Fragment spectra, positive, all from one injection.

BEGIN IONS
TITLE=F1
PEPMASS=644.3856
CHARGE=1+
285.2426 100 C17H33O3+
303.2530 24 C17H35O4+
211.2061 16 C14H27O+
95.0856 11 C7H11+
109.1013 8 C8H13+
85.0286 7 C4H5O2+
81.0701 6 C6H9+
145.0497 5 C6H9O4+
123.1170 5 C9H15+
97.0287 5 C5H5O2+
91.0389 5 C3H7O3+
163.0610 5 C6H11O5+
229.2168 4 C14H29O2+
127.0390 4 C6H7O3+
137.1329 4 C10H17+
85.1013 4
111.1170 4
95.0493 3
97.1011 3
109.0648 3
83.0856 3
447.2964 2
END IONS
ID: Ion formula probably C29H58NO14+. Elutes at 9.3 min.

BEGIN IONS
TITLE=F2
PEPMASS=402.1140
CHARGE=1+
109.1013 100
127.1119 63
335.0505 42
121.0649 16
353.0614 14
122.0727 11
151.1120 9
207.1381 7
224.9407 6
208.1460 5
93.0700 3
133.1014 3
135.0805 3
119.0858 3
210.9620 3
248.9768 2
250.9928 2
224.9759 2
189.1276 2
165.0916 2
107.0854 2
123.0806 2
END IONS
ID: By mass alone: 151.1120 C10H15O+, 127.1119 C8H15O+, 121.0649 C8H9O+, 109.1013 C8H13+. Candidate ion formulas, none certain: C15H20N3O10+ (88% of fragment height). Elutes at 9.0 min.

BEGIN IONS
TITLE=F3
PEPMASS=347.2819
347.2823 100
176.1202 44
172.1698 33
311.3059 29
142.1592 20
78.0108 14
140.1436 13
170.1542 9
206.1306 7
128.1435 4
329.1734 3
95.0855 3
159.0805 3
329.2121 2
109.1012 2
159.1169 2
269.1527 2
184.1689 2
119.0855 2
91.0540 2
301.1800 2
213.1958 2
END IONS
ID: Mass differences fit HCl to 311.3059. By mass alone: 172.1698 C10H22NO+, 170.1542 C10H20NO+, 142.1592 C9H20N+, 140.1436 C9H18N+, 128.1435 C8H18N+, 109.1012 C8H13+, 95.0855 C7H11+. Elutes at 9.1 min.

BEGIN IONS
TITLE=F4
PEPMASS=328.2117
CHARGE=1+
181.0496 100
199.0602 93 C9H11O5+
139.0390 63 C7H7O3+
209.1174 28 C12H17O3+
149.0962 9 C10H13O+
293.1752 6 C17H25O4+ (loss of H2O + NH3)
328.2131 6 C17H30NO5+ precursor
191.1067 5
265.1798 3
163.1119 3
153.0547 3
237.1124 3
181.1221 3
107.0856 2
121.1013 1
93.0700 1
END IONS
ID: Ion C17H30NO5+, likely [M+NH4]+ of C17H26O5; structure open. Estimated probability 0.87. Elutes at 9.1 min.

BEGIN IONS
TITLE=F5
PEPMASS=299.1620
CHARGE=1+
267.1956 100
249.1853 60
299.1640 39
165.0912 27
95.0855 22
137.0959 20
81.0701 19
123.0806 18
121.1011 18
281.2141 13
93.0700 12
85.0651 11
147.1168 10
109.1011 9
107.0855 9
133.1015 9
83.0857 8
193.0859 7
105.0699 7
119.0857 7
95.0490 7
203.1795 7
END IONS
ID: Ion formula probably C19H23O3+. Elutes at 10.1 min.

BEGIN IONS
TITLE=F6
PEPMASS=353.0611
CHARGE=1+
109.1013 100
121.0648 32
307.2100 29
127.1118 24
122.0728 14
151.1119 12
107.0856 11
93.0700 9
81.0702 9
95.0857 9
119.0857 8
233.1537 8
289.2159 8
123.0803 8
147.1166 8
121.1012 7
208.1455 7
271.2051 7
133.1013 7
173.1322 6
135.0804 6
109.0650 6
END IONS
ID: By mass alone: 151.1119 C10H15O+, 147.1166 C11H15+, 135.0804 C9H11O+, 133.1013 C10H13+, 127.1118 C8H15O+, 123.0803 C8H11O+, 121.1012 C9H13+, 121.0648 C8H9O+, 119.0857 C9H11+, 109.1013 C8H13+, 109.0650 C7H9O+, 107.0856 C8H11+, 95.0857 C7H11+, 93.0700 C7H9+, 81.0702 C6H9+. Candidate ion formulas, none certain: C14H18BrN4O2+ (78% of fragment height). Elutes at 9.0 min.

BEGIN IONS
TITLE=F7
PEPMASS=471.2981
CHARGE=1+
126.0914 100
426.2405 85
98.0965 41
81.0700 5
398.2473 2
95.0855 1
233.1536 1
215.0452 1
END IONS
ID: Mass differences fit C2H7N to 426.2405. By mass alone: 126.0914 C7H12NO+, 98.0965 C6H12N+. Candidate ion formulas, none certain: C24H44N2O5P+ (96% of fragment height). Elutes at 10.6 min.

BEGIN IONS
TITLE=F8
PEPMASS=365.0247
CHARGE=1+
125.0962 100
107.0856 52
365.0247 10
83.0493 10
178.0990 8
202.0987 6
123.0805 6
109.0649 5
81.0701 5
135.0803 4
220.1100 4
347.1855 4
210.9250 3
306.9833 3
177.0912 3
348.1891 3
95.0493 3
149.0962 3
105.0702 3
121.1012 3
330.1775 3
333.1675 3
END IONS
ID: By mass alone: 125.0962 C8H13O+, 123.0805 C8H11O+, 109.0649 C7H9O+, 107.0856 C8H11+, 83.0493 C5H7O+, 81.0701 C6H9+. Candidate ion formulas, none certain: C17H14ClO5S+ (83% of fragment height). Elutes at 8.3 min.

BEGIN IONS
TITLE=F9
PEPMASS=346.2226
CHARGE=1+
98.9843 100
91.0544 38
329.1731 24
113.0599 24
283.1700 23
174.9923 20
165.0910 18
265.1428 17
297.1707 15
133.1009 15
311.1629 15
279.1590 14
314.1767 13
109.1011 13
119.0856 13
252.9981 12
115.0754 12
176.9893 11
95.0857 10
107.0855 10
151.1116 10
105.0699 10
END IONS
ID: Ion formula C17H32NO6+; adduct and structure open. This scan alone may not settle the call. Elutes at 9.2 min.

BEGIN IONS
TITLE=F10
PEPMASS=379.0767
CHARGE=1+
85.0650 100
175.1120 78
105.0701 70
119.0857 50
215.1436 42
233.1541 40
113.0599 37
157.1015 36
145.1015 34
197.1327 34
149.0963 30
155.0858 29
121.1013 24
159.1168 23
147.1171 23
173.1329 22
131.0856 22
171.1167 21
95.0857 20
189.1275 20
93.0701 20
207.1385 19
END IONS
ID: Candidate ion formulas, none certain: C16H20BrN4O2+ (95% of fragment height); C19H20ClO4S+ (95% of fragment height). Top candidate: [M+H]+ of C16H19BrN4O2. Under C16H20BrN4O2+: fragment formulas: 207.1385 C13H19O2+, 189.1275 C13H17O+, 175.1120 C12H15O+, 173.1329 C13H17+, 171.1167 C13H15+, 159.1168 C12H15+, 157.1015 C12H13+, 155.0858 C12H11+, 149.0963 C10H13O+, 147.1171 C11H15+, 145.1015 C11H13+, 131.0856 C10H11+, 121.1013 C9H13+, 119.0857 C9H11+, 113.0599 C6H9O2+, 105.0701 C8H9+, 95.0857 C7H11+, 93.0701 C7H9+, 85.0650 C5H9O+. Elutes at 10.1 min.

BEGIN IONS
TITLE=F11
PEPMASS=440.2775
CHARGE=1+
184.0735 100 C5H15NO4P+
405.1818 13
125.0597 12 C7H9O2+
391.1731 12
86.0966 11 C5H12N+
115.0756 11 C6H11O2+
405.2283 10
95.0493 10 C6H7O+
345.1698 10
387.2181 10
153.0913 9 C9H13O2+
109.0648 9 C7H9O+
107.0857 9 C8H11+
97.0649 9 C6H9O+
95.0858 8 C7H11+
159.1172 8 C12H15+
363.1805 7
373.1625 7
119.0860 7 C9H11+
373.2014 7
177.0910 7 C11H13O2+
359.1853 7
END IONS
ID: Ion formula probably C20H43NO7P+. Estimated probability 0.52. Elutes at 8.4 min.

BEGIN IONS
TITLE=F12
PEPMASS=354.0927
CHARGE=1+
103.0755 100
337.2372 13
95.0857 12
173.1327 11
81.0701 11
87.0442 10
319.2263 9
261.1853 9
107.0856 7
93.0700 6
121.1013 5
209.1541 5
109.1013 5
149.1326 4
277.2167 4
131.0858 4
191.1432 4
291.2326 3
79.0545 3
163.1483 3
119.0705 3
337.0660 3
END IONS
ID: By mass alone: 121.1013 C9H13+, 107.0856 C8H11+, 103.0755 C5H11O2+, 95.0857 C7H11+, 93.0700 C7H9+, 87.0442 C4H7O2+, 81.0701 C6H9+. Candidate ion formulas, none certain: C17H21ClNO3S+ (77% of fragment height). Elutes at 9.8 min.

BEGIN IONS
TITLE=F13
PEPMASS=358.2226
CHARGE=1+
207.1018 100
239.1280 86 C13H19O4+
165.0912 49 C10H13O2+
179.1067 9 C11H15O2+
137.0962 8 C9H13O+
115.0391 6 C5H7O3+
225.1123 6 C12H17O4+
330.3199 4
109.1013 3
213.1680 3
312.3097 3
135.0804 3
340.3062 3
309.1690 3
323.1859 3
291.1954 2
153.0912 2
212.1657 2
291.1593 2
107.0854 2
235.0965 2
170.1178 2
END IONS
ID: Ion C18H32NO6+, likely [M+NH4]+ of C18H28O6; structure open. Estimated probability 0.94. Elutes at 9.6 min.

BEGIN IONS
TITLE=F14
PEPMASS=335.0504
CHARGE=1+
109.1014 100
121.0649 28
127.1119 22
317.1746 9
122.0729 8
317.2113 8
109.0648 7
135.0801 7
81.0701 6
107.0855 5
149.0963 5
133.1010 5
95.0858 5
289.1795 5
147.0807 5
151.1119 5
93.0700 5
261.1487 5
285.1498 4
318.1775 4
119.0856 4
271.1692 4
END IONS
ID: By mass alone: 133.1010 C10H13+, 127.1119 C8H15O+, 121.0649 C8H9O+, 109.1014 C8H13+, 109.0648 C7H9O+, 107.0855 C8H11+, 95.0858 C7H11+, 81.0701 C6H9+. Candidate ion formulas, none certain: C17H16ClO3S+ (72% of fragment height). Elutes at 8.8 min.

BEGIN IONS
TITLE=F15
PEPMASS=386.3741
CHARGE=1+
313.3214 100 C19H41N2O+ (loss of C3H7NO)
212.1645 94 C12H22NO2+
341.3163 47 C20H41N2O2+ (loss of C2H7N)
172.1695 34 C10H22NO+
170.1540 30 C10H20NO+
142.1591 29 C9H20N+
184.1696 4
277.1798 2
130.1591 1
END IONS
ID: Ion formula probably C22H48N3O2+. Estimated probability 0.85. Elutes at 10.5 min.

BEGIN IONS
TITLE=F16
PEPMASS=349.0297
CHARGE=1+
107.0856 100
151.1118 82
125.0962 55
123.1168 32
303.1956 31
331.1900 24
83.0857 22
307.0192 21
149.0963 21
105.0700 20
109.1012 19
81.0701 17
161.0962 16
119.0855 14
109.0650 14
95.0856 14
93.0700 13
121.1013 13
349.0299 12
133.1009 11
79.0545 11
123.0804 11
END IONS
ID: Mass differences fit C2H2O to 307.0192. By mass alone: 133.1009 C10H13+, 125.0962 C8H13O+, 123.1168 C9H15+, 123.0804 C8H11O+, 121.1013 C9H13+, 119.0855 C9H11+, 109.1012 C8H13+, 109.0650 C7H9O+, 107.0856 C8H11+, 105.0700 C8H9+, 95.0856 C7H11+, 93.0700 C7H9+, 83.0857 C6H11+, 81.0701 C6H9+, 79.0545 C6H7+. Candidate ion formulas, none certain: C10H15NaO10P+ (85% of fragment height). Elutes at 9.4 min.

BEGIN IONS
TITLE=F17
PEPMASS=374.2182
265.1072 100
175.1118 28 C12H15O+
207.1382 24 C13H19O2+
223.0966 21
193.1223 21 C12H17O2+
225.1486 19 C13H21O3+
133.1012 17 C10H13+
147.1170 12 C11H15+
283.1174 8
106.0863 7 C4H12NO2+
95.0856 6 C7H11+
237.1114 5
356.3522 5
121.1011 5 C9H13+
165.1275 5 C11H17O+
177.0910 4 C11H13O2+
81.0701 4 C6H9+
181.1227 4 C11H17O2+
119.0856 4
91.0543 4
149.0965 4
107.0857 4
END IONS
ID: Ion formula probably C18H32NO7+. This scan alone may not settle the call. Estimated probability 0.82. Elutes at 9.6 min.

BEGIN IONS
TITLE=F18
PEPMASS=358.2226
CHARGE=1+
215.1279 100 C11H19O4+
253.1073 50
99.0441 29 C5H7O2+
183.1017 27 C10H15O3+
225.1124 20 C12H17O4+
97.0649 12 C6H9O+
285.1337 12 C14H21O6+ (loss of C4H11N)
295.1903 10 C17H27O4+ (loss of CH5NO2)
341.1966 9 C18H29O6+ (loss of NH3)
207.1014 8
267.1239 8
88.0758 7
155.0347 7 C7H7O4+
109.1018 6 C8H13+
81.0701 6 C6H9+
235.0962 6
107.0854 6 C8H11+
249.1848 6 C16H25O2+
95.0855 6 C7H11+
229.1594 5 C16H21O+
153.0914 5 C9H13O2+
165.0910 5 C10H13O2+
END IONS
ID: Ion formula probably C18H32NO6+. Estimated probability 0.52. Elutes at 10.1 min.

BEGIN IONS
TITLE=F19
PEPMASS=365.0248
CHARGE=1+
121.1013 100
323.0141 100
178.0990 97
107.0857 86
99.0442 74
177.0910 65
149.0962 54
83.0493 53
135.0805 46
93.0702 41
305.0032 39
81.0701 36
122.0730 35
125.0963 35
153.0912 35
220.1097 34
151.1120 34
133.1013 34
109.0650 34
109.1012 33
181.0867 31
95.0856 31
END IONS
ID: Mass differences fit C2H2O to 323.0141, C2H4O2 to 305.0032. By mass alone: 153.0912 C9H13O2+, 151.1120 C10H15O+, 149.0962 C10H13O+, 135.0805 C9H11O+, 133.1013 C10H13+, 125.0963 C8H13O+, 121.1013 C9H13+, 109.1012 C8H13+, 109.0650 C7H9O+, 107.0857 C8H11+, 99.0442 C5H7O2+, 95.0856 C7H11+, 93.0702 C7H9+, 83.0493 C5H7O+, 81.0701 C6H9+. Candidate ion formulas, none certain: C17H14ClO5S+ (92% of fragment height). Elutes at 8.7 min.

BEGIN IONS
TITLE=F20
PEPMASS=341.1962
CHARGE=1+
267.1230 100 C14H19O5+ (loss of C4H10O)
213.1423 72
235.0967 68
207.1018 49 C12H15O3+
323.1861 45 C18H27O5+ (loss of H2O)
165.0911 36 C10H13O2+
115.0390 28 C5H7O3+
263.1650 26 C16H23O3+ (loss of C2H6O3)
249.1108 25
291.1593 25 C17H23O4+ (loss of CH6O2)
234.1569 22
309.1693 21 C17H25O5+ (loss of CH4O)
225.1118 19 C12H17O4+
229.1907 17
119.0855 17 C9H11+
165.1285 17 C11H17O+
121.1009 16 C9H13+
211.1327 16 C12H19O3+
179.0336 16 C9H7O4+
137.0965 16 C9H13O+
107.0856 16 C8H11+
95.0854 15 C7H11+
END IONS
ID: Ion C18H29O6+, likely [M+H]+ of C18H28O6; structure open. Estimated probability 0.86. Elutes at 9.3 min.

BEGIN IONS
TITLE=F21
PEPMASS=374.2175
251.0916 100
239.1279 41 C13H19O4+
255.2320 40 C16H31O2+
223.0966 32
167.0340 28 C8H7O4+
269.1021 20
149.0962 18 C10H13O+
183.0653 17 C9H11O4+
283.1177 17
161.0962 16 C11H13O+
207.1017 12
119.0856 11 C9H11+
177.0911 10 C11H13O2+
133.1013 9 C10H13+
237.1122 7
183.1381 7 C11H19O2+
179.1067 6 C11H15O2+
169.0860 5 C9H13O3+
181.0859 5 C10H13O3+
195.1016 5 C11H15O3+
301.1279 4 C14H21O7+ (loss of C4H11N)
165.0912 4 C10H13O2+
END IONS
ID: Ion C18H32NO7+, likely [M+NH4]+ of C18H28O7; structure open. Estimated probability 0.87. Elutes at 9.5 min.

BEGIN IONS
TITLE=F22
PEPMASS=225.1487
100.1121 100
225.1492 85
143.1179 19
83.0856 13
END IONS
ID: Ion formula C13H21O3+; adduct and structure open. This scan alone may not settle the call. Elutes at 8.4 min.

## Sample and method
Source given for the study: Ocean Environmental Samples
Instrument: Q Exactive
Run details: method: Q Exactive LC-MS
Study: 220420 PlumesBlooms EnvMetabOrbi
